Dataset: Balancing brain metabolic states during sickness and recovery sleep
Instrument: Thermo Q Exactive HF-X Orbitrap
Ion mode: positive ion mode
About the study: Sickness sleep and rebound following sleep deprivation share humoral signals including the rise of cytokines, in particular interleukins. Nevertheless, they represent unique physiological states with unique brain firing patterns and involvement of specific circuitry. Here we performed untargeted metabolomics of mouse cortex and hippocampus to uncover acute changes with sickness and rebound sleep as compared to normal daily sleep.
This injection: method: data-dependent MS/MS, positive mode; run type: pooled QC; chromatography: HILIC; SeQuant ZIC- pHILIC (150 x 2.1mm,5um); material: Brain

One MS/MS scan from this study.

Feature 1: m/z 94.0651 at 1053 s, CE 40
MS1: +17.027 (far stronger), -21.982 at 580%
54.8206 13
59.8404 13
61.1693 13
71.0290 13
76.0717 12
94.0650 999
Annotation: Best ion formula, uncertain: C6H8N+. Possibly formed in the source.
